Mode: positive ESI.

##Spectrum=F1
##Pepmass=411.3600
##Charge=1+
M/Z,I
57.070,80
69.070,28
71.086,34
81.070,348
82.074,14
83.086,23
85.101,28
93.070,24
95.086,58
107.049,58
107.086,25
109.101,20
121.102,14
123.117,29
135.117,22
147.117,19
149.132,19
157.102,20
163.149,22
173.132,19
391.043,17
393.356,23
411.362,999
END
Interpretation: Ion C29H47O+, likely [M+H]+ of C29H46O; structure open. (p = 0.80). It comes off at 6.1 min.
Assigned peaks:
411.362 precursor
173.132 C13H17+
163.149 C12H19+
157.102 C12H13+
149.132 C11H17+
147.117 C11H15+
135.117 C10H15+
123.117 C9H15+
121.102 C9H13+
109.101 C8H13+
107.086 C8H11+
107.049 C7H7O+
95.086 C7H11+
93.070 C7H9+
85.101 C6H13+
83.086 C6H11+
81.070 C6H9+
71.086 C5H11+
69.070 C5H9+
57.070 C4H9+
Possible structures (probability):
Stigmasta-3,5-dien-7-one, CCC(CCC(C)C1CCC2C3C(=O)C=C4C=CCCC4(C)C3CCC12C)C(C)C as [M+H]+ 0.32
CCC(CCC(C)C1CCC2C3C(=O)C=C4CC(O)CCC4(C)C3CCC12C)C(C)C as [M+H-H2O]+ 0.06
Stigmasta-4,6-dien-3-one, CCC(CCC(C)C1CCC2C3C=CC4=CC(=O)CCC4(C)C3CCC12C)C(C)C as [M+H]+ 0.04
something else 0.58

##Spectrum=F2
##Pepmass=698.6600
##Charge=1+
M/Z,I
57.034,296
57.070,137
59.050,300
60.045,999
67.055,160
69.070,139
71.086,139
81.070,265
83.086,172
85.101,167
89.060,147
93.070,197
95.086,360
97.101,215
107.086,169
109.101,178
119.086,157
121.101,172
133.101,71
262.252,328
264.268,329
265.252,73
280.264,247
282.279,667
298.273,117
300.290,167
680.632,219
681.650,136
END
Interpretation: Probably Cer 43:0;O4, C43H87NO5, as [M+H]+. A better scan would help confirm this. (p = 0.73). It comes off at 6.1 min.
Assigned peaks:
300.290 C18H38NO2+
298.273 C18H36NO2+
282.279 C18H36NO+
280.264 C18H34NO+
265.252 C18H33O+
264.268 C18H34N+
262.252 C18H32N+
133.101 C10H13+
121.101 C9H13+
119.086 C9H11+
109.101 C8H13+
107.086 C8H11+
97.101 C7H13+
95.086 C7H11+
93.070 C7H9+
85.101 C6H13+
83.086 C6H11+
81.070 C6H9+
71.086 C5H11+
69.070 C5H9+
67.055 C5H7+
60.045 C2H6NO+
59.050 C3H7O+
57.070 C4H9+
57.034 C3H5O+

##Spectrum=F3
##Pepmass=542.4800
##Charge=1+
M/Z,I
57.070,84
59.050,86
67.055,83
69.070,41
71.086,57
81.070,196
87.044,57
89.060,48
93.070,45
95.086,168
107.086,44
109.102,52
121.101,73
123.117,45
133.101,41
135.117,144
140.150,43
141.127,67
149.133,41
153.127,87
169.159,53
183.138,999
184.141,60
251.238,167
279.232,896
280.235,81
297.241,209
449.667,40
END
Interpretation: Ranked ion formulas (unconfirmed): C32H64NO5+ 0.52. Top candidate: [M+NH4]+ of C32H60O5. Under C32H64NO5+: fragment formulas: 297.241 C18H33O3+, 279.232 C18H31O2+, 251.238 C17H31O+, 183.138 C11H19O2+, 169.159 C11H21O+, 153.127 C10H17O+, 149.133 C11H17+, 141.127 C9H17O+, 135.117 C10H15+, 133.101 C10H13+, 123.117 C9H15+, 121.101 C9H13+, 109.102 C8H13+, 107.086 C8H11+, 95.086 C7H11+, 93.070 C7H9+, 87.044 C4H7O2+, 81.070 C6H9+, 71.086 C5H11+, 69.070 C5H9+, 67.055 C5H7+, 59.050 C3H7O+, 57.070 C4H9+. It comes off at 6.1 min.

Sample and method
Sample origin: Homo sapiens
Mass spectrometer: Q Exactive
Material: arm skin swab
Time: day 3
Method: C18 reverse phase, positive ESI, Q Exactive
Extract: ethanol-water (9:1)
